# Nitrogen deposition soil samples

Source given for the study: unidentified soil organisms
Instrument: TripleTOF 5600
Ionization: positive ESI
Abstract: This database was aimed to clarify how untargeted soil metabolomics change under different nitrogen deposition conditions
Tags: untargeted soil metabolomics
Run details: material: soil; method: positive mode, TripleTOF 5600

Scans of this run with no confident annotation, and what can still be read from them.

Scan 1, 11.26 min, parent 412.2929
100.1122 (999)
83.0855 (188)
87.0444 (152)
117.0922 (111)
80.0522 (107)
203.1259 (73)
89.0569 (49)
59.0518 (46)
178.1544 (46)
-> By mass alone: 117.0922 C6H13O2+, 100.1122 C6H14N+, 87.0444 C4H7O2+, 83.0855 C6H11+.

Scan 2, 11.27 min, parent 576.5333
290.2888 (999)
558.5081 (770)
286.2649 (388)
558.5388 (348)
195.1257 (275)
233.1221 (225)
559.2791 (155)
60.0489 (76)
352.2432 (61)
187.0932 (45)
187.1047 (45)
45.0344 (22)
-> Tentative composition C37H70NO3+. This scan alone may not settle the call.

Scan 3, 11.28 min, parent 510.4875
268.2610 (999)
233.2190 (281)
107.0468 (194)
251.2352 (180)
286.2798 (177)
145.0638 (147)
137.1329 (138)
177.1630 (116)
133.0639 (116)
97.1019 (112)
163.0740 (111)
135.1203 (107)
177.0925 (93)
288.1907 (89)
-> Tentative composition C32H64NO3+. This ion alone may not settle the call.

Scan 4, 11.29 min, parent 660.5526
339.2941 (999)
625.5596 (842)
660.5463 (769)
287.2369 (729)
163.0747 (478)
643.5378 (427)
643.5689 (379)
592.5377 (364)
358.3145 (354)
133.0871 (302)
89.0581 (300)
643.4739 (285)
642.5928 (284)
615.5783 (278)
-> Tentative composition C41H74NO5+.

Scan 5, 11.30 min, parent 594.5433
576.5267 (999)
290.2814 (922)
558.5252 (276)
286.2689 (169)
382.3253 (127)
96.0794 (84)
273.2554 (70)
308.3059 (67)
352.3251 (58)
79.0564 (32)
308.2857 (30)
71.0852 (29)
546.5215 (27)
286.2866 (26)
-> Tentative composition C37H72NO4+. This ion alone may not settle the call.

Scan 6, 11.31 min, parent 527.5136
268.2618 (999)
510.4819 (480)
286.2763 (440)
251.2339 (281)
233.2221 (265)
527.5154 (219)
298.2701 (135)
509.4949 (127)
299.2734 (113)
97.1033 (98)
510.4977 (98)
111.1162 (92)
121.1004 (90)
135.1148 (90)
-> Tentative composition C32H67N2O3+. This scan alone may not settle the call.

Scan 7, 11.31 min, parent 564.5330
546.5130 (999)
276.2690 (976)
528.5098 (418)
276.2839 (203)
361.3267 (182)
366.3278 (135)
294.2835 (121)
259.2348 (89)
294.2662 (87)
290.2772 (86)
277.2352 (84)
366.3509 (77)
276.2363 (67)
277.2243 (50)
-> Ion formula C36H70NO3+; adduct and structure open.

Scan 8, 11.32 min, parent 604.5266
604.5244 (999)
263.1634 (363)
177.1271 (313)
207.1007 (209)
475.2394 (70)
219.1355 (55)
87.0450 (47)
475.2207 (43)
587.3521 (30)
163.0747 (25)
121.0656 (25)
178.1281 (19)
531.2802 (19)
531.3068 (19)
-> By mass alone: 121.0656 C8H9O+, 87.0450 C4H7O2+. Formula candidates: C38H70NO4+ (score 0.31, explains 55%).

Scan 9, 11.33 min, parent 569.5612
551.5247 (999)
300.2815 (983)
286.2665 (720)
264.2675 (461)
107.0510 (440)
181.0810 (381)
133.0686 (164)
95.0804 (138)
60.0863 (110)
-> A weak lead: Cer 35:1;O2, C35H69NO3, [M+NH4]+. This ion alone may not settle the call.
Assigned peaks: 264.2675 C18H34N+; 286.2665 C21H34+•; 300.2815 C22H36+•

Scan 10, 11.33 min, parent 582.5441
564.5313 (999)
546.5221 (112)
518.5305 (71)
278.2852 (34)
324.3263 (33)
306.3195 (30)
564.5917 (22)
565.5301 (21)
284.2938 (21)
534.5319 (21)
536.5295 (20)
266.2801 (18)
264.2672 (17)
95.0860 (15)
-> Tentative composition C36H72NO4+. This ion alone may not settle the call.

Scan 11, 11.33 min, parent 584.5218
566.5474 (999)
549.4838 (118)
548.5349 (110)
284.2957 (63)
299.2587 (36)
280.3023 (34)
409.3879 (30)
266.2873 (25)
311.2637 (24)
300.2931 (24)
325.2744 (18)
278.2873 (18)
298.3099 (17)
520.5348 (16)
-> Ion formula C35H70NO5+; adduct and structure open. This scan alone may not settle the call. Much of the strong signal is not assigned to this ion.

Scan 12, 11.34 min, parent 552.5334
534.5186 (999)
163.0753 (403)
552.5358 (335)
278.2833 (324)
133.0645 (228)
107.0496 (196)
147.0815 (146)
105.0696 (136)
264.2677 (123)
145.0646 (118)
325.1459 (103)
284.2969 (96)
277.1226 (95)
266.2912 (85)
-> Ion formula C35H70NO3+; adduct and structure open.

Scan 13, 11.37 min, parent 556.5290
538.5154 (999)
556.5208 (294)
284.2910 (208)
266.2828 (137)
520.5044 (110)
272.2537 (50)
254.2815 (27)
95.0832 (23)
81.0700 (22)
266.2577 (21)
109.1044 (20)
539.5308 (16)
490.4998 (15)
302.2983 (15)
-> Tentative composition C34H70NO4+. This ion alone may not settle the call.

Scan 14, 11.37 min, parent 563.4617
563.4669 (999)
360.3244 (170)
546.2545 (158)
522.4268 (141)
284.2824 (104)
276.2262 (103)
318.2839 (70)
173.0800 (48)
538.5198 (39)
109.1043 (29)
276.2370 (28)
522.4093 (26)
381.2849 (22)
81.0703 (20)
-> Tentative composition C33H64NaO5+. This ion alone may not settle the call.

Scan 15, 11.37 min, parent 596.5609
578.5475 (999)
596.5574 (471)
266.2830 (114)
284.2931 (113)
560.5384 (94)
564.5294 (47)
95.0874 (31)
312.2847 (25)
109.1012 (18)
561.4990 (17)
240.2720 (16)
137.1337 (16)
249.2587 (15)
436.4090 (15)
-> Ion formula C37H74NO4+; adduct and structure open. This scan alone may not settle the call.

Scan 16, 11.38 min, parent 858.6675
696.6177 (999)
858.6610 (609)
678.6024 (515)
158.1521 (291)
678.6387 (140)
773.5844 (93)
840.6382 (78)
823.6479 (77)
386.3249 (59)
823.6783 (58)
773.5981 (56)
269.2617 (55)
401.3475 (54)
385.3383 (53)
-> Probably HexCer 42:2;O5, C48H91NO11, as [M+H]+. This scan alone may not settle the call.
Assigned peaks: 386.3249 C22H44NO4+; 678.6024 C42H80NO5+ (loss of C6H12O6); 678.6387 C43H84NO4+ (loss of C5H8O7); 696.6177 C42H82NO6+ (loss of C6H10O5); 773.5981 C47H81O8+ (loss of CH11NO3); 858.6610 C48H92NO11+ precursor

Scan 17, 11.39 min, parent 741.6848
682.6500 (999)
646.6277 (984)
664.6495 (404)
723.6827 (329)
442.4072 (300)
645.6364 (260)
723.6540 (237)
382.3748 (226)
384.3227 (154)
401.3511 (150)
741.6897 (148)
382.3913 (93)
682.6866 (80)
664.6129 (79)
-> Tentative composition C48H89N2O3+.
Assigned peaks: 401.3511 C26H45N2O+; 442.4072 C30H52NO+; 645.6364 C47H81+ (loss of CH8N2O3); 646.6277 C46H80N+ (loss of C2H9NO3); 682.6500 C46H84NO2+ (loss of C2H5NO); 682.6866 C47H88NO+ (loss of CHNO2); 723.6540 C48H85NO3+•; 741.6897 C48H89N2O3+ precursor

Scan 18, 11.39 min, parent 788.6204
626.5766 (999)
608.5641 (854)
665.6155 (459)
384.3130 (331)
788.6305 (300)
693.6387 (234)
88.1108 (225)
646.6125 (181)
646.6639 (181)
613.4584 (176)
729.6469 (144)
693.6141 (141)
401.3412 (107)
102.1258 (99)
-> A weak lead: HexCer 38:1;O4, C44H85NO10, [M+H]+.
Assigned peaks: 384.3130 C22H42NO4+; 401.3412 C27H45O2+; 608.5641 C38H74NO4+ (loss of C6H12O6); 613.4584 C34H63NO8+•; 626.5766 C38H76NO5+ (loss of C6H10O5); 646.6125 C42H80NO3+ (loss of C2H6O7); 788.6305 C44H86NO10+ precursor

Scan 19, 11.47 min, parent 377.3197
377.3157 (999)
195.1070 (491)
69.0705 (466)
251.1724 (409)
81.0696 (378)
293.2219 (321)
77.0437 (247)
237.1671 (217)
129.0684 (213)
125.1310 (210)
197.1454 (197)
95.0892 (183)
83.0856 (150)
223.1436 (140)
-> By mass alone: 83.0856 C6H11+, 81.0696 C6H9+, 69.0705 C5H9+.

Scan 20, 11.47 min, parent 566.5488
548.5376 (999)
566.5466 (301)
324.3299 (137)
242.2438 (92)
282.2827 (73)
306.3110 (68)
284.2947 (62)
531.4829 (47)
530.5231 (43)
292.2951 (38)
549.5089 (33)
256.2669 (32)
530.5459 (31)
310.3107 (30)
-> Probably Cer 36:1;O2, C36H71NO3, as [M+H]+. This scan alone may not settle the call.
Assigned peaks: 284.2947 C18H38NO+; 548.5376 C36H70NO2+ (loss of H2O); 566.5466 C36H72NO3+ precursor

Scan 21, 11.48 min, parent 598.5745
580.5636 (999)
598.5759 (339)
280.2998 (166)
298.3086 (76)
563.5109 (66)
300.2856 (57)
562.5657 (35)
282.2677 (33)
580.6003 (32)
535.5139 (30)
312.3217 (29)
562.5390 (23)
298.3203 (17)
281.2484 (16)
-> Tentative composition C37H76NO4+. This scan alone may not settle the call.
Assigned peaks: 280.2998 C19H38N+; 580.5636 C37H74NO3+ (loss of H2O); 598.5759 C37H76NO4+ precursor

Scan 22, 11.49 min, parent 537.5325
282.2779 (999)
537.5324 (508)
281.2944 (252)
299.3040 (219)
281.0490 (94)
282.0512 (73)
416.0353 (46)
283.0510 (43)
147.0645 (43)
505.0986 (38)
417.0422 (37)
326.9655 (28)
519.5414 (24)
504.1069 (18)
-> Tentatively N-[2-(hexadecanoylamino)ethyl]hexadecanamide, CCCCCCCCCCCCCCCC(=O)NCCNC(=O)CCCCCCCCCCCCCCC or a related isomer (C34H68N2O2, [M+H]+). This scan alone may not settle the call.
Assigned peaks: 281.2944 C18H37N2+; 282.2779 C18H36NO+; 537.5324 C34H69N2O2+ precursor
Structure candidates for C34H68N2O2 [M+H]+, most likely first: N-[2-(hexadecanoylamino)ethyl]hexadecanamide, CCCCCCCCCCCCCCCC(=O)NCCNC(=O)CCCCCCCCCCCCCCC 0.63; not listed 0.37

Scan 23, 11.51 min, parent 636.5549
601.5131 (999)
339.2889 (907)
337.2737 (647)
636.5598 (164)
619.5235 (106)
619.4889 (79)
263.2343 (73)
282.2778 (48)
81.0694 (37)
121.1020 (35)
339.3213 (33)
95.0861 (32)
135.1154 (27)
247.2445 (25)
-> Ion formula C39H74NO5+; adduct and structure open. Class: Glycerolipids.
Assigned peaks: 282.2778 C18H36NO+; 337.2737 C21H37O3+; 339.2889 C21H39O3+; 636.5598 C39H74NO5+ precursor

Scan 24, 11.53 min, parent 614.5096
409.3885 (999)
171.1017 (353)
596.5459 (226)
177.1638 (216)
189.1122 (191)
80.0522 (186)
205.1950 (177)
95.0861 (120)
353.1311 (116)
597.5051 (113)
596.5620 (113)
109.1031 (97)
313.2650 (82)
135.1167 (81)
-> By mass alone: 135.1167 C10H15+, 95.0861 C7H11+.

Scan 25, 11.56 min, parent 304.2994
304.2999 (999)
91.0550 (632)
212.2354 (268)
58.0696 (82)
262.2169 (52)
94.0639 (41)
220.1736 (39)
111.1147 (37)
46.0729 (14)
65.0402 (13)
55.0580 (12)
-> Tentative composition C21H38N+. Possibly formed in the source.
Assigned peaks: 91.0550 C7H7+; 304.2999 C21H38N+ precursor

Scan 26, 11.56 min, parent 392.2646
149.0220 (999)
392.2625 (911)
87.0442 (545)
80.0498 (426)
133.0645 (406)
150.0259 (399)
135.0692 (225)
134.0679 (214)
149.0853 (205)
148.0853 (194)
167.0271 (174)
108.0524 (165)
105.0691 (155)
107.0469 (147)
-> By mass alone: 87.0442 C4H7O2+, 80.0498 C5H6N+.

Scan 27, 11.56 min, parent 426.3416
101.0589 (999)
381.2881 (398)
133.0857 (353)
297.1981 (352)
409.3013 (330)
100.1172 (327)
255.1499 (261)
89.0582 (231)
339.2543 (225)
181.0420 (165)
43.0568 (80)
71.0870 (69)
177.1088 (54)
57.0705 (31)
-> Tentative composition C21H48NO7+. The call may need more than this one scan.

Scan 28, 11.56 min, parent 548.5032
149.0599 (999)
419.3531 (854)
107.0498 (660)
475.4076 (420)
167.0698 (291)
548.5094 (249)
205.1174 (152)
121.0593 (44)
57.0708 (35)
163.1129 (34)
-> [M+NH4]+ of C35H62O3; probably Irganox 1076, CCCCCCCCCCCCCCCCCCOC(=O)CCc1cc(C(C)(C)C)c(O)c(C(C)(C)C)c1 or a near isomer. Class: Fatty Acyls.
Assigned peaks: 107.0498 C7H7O+; 149.0599 C9H9O2+; 167.0698 C9H11O3+; 419.3531 C27H47O3+ (loss of C8H19N); 548.5094 C35H66NO3+ precursor
Structure candidates for C35H62O3 [M+NH4]+, most likely first: Irganox 1076, CCCCCCCCCCCCCCCCCCOC(=O)CCc1cc(C(C)(C)C)c(O)c(C(C)(C)C)c1 0.73; octadecyl 3-(2,3-ditert-butyl-4-hydroxyphenyl)propanoate, CCCCCCCCCCCCCCCCCCOC(=O)CCc1ccc(O)c(C(C)(C)C)c1C(C)(C)C 0.05; not listed 0.22

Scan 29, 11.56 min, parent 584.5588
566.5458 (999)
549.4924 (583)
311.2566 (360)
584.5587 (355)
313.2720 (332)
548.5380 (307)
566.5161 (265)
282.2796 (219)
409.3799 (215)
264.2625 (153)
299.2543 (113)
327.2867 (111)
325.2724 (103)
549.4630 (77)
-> Ion formula C36H74NO4+; adduct and structure open. This scan alone may not settle the call.
